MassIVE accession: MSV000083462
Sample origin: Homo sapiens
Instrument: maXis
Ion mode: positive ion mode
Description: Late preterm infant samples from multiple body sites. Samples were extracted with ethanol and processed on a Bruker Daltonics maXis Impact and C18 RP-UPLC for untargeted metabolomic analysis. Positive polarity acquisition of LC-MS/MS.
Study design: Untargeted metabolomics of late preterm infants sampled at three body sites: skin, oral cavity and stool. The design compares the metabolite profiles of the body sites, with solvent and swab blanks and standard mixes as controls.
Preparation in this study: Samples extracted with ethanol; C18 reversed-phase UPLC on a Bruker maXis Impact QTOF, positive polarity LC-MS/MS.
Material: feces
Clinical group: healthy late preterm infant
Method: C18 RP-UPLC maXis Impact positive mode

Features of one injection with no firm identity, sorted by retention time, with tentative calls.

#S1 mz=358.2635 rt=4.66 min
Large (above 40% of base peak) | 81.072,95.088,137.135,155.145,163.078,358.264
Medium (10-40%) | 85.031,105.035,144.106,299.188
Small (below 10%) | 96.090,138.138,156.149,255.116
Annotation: Fragments with one fitting formula: 155.145 C10H19O+.

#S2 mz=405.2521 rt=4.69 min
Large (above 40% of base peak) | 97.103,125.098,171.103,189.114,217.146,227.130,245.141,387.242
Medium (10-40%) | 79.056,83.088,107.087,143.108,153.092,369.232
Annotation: Neutral losses: H2O to 387.242, 2 H2O to 369.232. Ion formula probably C20H37O8+.

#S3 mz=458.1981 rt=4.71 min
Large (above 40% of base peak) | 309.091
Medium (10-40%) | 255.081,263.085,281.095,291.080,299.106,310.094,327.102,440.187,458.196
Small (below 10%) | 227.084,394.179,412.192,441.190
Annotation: Neutral losses: H2O to 440.187. Tentative formulas, best first: C20H32N3O7S+ (score 0.18, explains 93%).

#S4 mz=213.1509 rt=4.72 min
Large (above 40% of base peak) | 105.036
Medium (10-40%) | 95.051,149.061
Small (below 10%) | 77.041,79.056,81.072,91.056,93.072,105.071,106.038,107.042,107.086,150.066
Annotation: Fragments with one fitting formula: 95.051 C6H7O+.

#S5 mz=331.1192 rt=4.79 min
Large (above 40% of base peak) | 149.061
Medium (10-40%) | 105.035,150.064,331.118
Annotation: Ion formula probably C18H19O6+. A better scan would help confirm this. Much of the strong signal is not assigned to this ion.

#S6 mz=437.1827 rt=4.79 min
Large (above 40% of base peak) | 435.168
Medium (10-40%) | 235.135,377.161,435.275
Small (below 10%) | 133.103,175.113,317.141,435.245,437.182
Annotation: Neutral losses: C2H4O2 to 377.161. Ion formula probably C20H30NaO9+. A better scan would help confirm this. Much of the strong signal is not assigned to this ion.

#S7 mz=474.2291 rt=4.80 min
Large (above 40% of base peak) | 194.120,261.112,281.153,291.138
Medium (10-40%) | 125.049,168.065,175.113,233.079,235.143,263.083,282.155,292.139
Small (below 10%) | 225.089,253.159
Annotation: Unassigned.

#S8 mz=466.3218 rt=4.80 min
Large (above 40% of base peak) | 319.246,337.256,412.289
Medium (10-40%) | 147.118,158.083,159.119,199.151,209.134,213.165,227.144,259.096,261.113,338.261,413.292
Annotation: Neutral losses: 3 H2O to 412.289. Main product ions: 412.289 C26H38NO3+, 337.256 C24H33O+, 319.246 C17H35O5+. Likely glycocholic acid, CC(CCC(=O)NCC(=O)O)C1CCC2C3C(O)CC4CC(O)CCC4(C)C3CC(O)C12C (C26H43NO6, [M+H]+). Class: Steroids and steroid derivatives. Confidence 0.84.
Structure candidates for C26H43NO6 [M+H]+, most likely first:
- glycocholic acid, CC(CCC(=O)NCC(=O)O)C1CCC2C3C(O)CC4CC(O)CCC4(C)C3CC(O)C12C 0.84
- not listed 0.16

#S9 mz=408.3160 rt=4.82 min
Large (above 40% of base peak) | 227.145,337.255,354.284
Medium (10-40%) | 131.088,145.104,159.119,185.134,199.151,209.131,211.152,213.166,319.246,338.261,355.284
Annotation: Neutral losses: 3 H2O to 354.284.

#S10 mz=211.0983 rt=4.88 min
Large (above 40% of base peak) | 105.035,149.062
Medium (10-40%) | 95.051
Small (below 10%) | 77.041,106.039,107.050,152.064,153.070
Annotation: Ion formula probably C11H15O4+. A better scan would help confirm this. Much of the strong signal is not assigned to this ion.

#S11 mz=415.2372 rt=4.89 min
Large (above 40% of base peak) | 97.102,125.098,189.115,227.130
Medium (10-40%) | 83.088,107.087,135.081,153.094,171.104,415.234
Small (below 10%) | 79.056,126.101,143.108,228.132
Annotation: Fragments with one fitting formula: 107.087 C8H11+, 97.102 C7H13+.

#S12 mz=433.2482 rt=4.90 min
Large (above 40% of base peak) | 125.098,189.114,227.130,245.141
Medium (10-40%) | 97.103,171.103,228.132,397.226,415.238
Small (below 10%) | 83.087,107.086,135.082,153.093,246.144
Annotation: Probably not a sample metabolite as such: magnesium adduct ion, MgC18H39N3O5S+. Confidence 0.54.

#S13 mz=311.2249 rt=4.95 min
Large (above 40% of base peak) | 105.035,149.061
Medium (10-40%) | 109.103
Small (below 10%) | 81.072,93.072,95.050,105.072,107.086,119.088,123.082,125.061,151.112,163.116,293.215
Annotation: Ion formula C18H31O4+; adduct and structure open. A better scan would help confirm this. Confidence 0.96.

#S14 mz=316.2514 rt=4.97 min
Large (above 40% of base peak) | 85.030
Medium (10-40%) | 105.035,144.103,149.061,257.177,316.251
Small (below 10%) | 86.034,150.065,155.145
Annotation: Neutral losses: C3H9N to 257.177. Ion formula probably C17H34NO4+. A better scan would help confirm this.

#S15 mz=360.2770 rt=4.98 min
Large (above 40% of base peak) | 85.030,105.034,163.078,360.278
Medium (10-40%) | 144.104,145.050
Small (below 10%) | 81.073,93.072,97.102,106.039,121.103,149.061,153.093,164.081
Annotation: Fragments with one fitting formula: 153.093 C9H13O2+, 121.103 C9H13+, 97.102 C7H13+.

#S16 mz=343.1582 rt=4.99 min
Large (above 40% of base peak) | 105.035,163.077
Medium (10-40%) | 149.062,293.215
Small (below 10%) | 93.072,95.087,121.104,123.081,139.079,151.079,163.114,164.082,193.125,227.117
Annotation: Ion formula probably C20H24ClN2O+. A better scan would help confirm this. Confidence 0.67.

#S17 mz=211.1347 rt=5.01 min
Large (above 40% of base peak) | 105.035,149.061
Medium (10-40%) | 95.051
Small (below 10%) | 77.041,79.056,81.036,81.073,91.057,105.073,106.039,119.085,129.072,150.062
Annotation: Fragments with one fitting formula: 95.051 C6H7O+. Tentative formulas, best first: C12H19O3+ (score 0.27, explains 54%).

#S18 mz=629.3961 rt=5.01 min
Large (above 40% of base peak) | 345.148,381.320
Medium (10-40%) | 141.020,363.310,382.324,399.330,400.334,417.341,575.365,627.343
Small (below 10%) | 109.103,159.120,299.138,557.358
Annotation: Neutral losses: 3 H2O to 575.365. Assigned ions: 399.330 C27H43O2+, 345.148 C23H21O3+. C33H57O11+; most likely C33H56O11 as [M+H]+. No structure assigned.

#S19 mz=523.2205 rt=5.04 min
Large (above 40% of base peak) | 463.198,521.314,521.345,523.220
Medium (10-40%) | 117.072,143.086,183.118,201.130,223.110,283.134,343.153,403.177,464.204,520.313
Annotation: Neutral losses: C2H4O2 to 463.198. Fragments with one fitting formula: 143.086 C11H11+.

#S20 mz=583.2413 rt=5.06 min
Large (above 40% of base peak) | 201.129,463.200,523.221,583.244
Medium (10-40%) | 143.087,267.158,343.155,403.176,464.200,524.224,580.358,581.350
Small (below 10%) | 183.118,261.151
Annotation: Neutral losses: C2H4O2 to 523.221, C6H12O6 to 403.176. Ion formula probably C28H39O13+. A better scan would help confirm this. Confidence 0.79.

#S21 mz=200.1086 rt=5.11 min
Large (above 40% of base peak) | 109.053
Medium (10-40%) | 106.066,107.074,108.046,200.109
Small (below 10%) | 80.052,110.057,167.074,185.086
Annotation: [M+H]+ of C13H13NO; a weak lead is 3-(4-methylanilino)phenol, Cc1ccc(Nc2cccc(O)c2)cc1 or something close to it. Class: Benzene and substituted derivatives. Confidence 0.51.

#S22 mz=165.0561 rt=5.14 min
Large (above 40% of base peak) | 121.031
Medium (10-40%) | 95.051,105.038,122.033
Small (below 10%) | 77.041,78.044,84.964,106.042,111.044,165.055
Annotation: Ion formula probably C9H9O3+. A better scan would help confirm this. Much of the strong signal is not assigned to this ion.

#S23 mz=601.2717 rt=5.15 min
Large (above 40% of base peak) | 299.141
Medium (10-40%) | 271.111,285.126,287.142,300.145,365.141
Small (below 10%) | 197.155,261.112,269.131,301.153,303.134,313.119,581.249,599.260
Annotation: Fragments: 313.119 C17H17N2O4+, 303.134 C16H19N2O4+, 197.155 C12H21O2+. C33H37N4O7+; most likely C33H36N4O7 as [M+H]+. No structure assigned. Class: Tetrapyrroles and derivatives. Confidence 0.70.
Structure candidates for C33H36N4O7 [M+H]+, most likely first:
- C=CC1=C(C)C(=Cc2[nH]c(Cc3[nH]c(C=C4NC(=O)C(C)=C4C=C)c(C)c3CCC(=O)O)c(CCC(=O)O)c2C)[NH+]([O-])C1=O 0.10
- C=CC1=C(C)C(=Cc2[nH]c(Cc3[nH]c(C=C4NC(=O)C(C)=C4C4CO4)c(C)c3CCC(=O)O)c(CCC(=O)O)c2C)NC1=O (in silico) 0.07
- C=CC1=C(C)C(=O)NC1=Cc1[nH]c(Cc2[nH]c(C=C3NC(=O)C(C4CO4)=C3C)c(C)c2CCC(=O)O)c(CCC(=O)O)c1C (in silico) 0.03
- not listed 0.80

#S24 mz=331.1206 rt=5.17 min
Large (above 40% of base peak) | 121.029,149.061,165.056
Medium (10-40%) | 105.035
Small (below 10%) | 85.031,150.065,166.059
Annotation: C18H19O6+; most likely C18H18O6 as [M+H]+. No structure assigned. Class: Benzene and substituted derivatives. A better scan would help confirm this. Confidence 0.86.
Structure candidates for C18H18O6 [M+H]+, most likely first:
- O=C(OCCOCCOC(=O)c1ccc(O)cc1)c1ccccc1 (in silico) 0.14
- O=C(OCCOCCOC(=O)c1ccccc1O)c1ccccc1 (in silico) 0.05
- not listed 0.81

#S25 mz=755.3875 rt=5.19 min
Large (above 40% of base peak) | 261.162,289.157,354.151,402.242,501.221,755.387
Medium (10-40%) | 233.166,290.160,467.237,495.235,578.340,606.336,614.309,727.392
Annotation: Neutral losses: CO to 727.392.

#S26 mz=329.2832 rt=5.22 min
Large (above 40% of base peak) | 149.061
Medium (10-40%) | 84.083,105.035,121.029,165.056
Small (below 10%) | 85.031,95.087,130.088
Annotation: Ion formula probably C18H37N2O3+. A better scan would help confirm this. Confidence 0.61.

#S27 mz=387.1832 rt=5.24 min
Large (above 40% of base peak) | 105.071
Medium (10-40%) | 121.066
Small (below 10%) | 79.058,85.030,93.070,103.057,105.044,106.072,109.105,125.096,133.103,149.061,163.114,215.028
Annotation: Fragments: 149.061 C9H9O2+, 121.066 C8H9O+, 105.071 C8H9+, 93.070 C7H9+. C22H27O6+; most likely C22H26O6 as [M+H]+. No structure assigned. Confidence 0.88.
Structure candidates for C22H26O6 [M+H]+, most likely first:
- Cc1ccc(C2OC3COC(c4ccc(C)cc4)OC3C(C(O)CO)O2)cc1 0.51
- Cc1ccc(C2OCC(C3OC(c4ccc(C)cc4)OC3C(O)CO)O2)cc1 0.05
- Cc1ccc(C2OCC(C(O)C(O)C3COC(c4ccc(C)cc4)O3)O2)cc1 0.04
- not listed 0.40

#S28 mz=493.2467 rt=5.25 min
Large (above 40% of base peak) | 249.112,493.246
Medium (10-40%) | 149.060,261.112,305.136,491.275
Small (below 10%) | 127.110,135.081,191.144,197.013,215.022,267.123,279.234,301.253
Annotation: No annotation.

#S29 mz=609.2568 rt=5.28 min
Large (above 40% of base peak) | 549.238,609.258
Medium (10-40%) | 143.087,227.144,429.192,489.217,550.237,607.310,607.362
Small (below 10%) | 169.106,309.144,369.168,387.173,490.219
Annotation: Neutral losses: C2H4O2 to 549.238, C6H12O6 to 429.192. C28H42NaO13+; most likely C28H42O13 as [M+Na]+. No structure assigned. A better scan would help confirm this. Confidence 0.89.
